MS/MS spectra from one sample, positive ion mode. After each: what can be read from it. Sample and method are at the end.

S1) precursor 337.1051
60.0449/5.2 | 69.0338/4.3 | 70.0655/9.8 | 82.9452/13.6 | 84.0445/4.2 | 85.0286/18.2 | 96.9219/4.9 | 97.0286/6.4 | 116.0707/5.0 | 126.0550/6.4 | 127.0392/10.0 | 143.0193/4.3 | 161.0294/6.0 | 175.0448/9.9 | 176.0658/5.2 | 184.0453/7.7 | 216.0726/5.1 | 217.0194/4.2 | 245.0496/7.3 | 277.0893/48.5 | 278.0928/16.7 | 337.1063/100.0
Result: Small ions: 116.0707 C5H10NO2+, 85.0286 C4H5O2+, 84.0445 C4H6NO+, 70.0655 C4H8N+, 69.0338 C4H5O+, 60.0449 C2H6NO+. Possible markers: 70.0655 (proline immonium). Formula: undetermined. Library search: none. Retention time: 0.3 min.

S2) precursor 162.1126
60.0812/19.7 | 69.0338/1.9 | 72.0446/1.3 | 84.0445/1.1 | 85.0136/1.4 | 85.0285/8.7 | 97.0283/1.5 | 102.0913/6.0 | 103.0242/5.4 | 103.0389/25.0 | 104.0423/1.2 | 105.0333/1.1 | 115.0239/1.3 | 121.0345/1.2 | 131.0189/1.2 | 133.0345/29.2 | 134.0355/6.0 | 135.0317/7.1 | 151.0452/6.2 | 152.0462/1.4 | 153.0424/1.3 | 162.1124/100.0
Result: The ion is C7H16NO3+. Retention time: 0.3 min.
Fragment ions: 60.0812: C3H10N+; 69.0338: C4H5O+ loss of C3H11NO2; 72.0446: C3H6NO+ loss of C4H10O2; 85.0285: C4H5O2+ loss of C3H11NO; 102.0913: C5H12NO+ loss of C2H4O2; 103.0389: C4H7O3+ loss of C3H9N; 162.1124: C7H16NO3+ precursor

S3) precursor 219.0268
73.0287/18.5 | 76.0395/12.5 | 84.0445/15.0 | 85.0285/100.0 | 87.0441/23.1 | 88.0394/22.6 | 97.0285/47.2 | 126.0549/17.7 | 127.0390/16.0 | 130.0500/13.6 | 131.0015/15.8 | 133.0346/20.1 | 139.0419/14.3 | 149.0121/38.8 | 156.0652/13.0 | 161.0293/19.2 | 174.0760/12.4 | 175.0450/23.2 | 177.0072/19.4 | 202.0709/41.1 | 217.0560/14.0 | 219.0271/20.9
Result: Tentative composition C6H12KO6+. A better scan would help confirm this. Retention time: 0.3 min.

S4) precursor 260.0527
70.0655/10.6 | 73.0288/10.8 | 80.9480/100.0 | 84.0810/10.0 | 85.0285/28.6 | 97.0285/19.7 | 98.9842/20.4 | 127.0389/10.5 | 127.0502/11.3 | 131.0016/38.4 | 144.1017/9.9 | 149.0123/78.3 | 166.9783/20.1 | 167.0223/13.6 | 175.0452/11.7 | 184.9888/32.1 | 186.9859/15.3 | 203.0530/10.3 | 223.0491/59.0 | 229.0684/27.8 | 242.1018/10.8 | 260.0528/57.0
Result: Small ions: 127.0502 C5H7N2O2+, 85.0285 C4H5O2+, 73.0288 C3H5O2+, 70.0655 C4H8N+. Formula: undetermined. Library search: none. Retention time: 0.3 min.

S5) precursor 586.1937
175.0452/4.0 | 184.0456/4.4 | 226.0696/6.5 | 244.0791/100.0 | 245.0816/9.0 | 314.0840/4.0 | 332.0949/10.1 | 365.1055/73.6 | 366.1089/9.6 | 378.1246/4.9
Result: Tentative composition C20H37NNaO17+. Retention time: 0.3 min.
Fragment ions: 184.0456: C4H10NO7+; 226.0696: C8H13NNaO5+; 244.0791: C8H15NNaO6+; 332.0949: C11H19NNaO9+; 365.1055: C12H22NaO11+; 378.1246: C11H24NO13+

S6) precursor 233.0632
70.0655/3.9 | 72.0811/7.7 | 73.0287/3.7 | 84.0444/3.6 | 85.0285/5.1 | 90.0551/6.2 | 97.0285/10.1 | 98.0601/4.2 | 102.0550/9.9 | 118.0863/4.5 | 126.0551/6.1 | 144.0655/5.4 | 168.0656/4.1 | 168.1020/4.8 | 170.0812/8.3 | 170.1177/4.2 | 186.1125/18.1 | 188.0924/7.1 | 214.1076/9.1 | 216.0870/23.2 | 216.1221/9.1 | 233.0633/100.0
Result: Small ions: 102.0550 C4H8NO2+, 90.0551 C3H8NO2+, 84.0444 C4H6NO+, 73.0287 C3H5O2+, 70.0655 C4H8N+. Possible markers: 84.0444 (glutamate or glutamine fragment), 70.0655 (proline immonium). Formula: undetermined. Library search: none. Retention time: 0.3 min.

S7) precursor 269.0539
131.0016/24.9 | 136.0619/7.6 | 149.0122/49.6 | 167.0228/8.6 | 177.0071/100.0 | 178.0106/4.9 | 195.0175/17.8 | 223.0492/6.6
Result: Reads as metal adduct ion. Retention time: 0.3 min.

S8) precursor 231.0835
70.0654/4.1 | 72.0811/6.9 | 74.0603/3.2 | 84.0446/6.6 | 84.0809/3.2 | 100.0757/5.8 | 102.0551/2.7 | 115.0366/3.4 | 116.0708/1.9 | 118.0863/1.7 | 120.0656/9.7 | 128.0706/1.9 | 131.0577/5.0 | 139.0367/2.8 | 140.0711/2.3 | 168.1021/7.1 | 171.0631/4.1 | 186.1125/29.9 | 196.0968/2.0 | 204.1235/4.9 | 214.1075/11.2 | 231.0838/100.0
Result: Neutral losses: C2H4O2 to 171.0631. Small ions: 102.0551 C4H8NO2+, 84.0809 C5H10N+, 84.0446 C4H6NO+. Possible markers: 84.0446 (glutamate or glutamine fragment). Formula: undetermined. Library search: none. Retention time: 0.4 min.

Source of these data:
Species: Homo sapiens
MS platform: Q Exactive
Extract: ethanol-water (9:1)
Material: feces
Method: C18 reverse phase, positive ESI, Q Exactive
Time: day 4
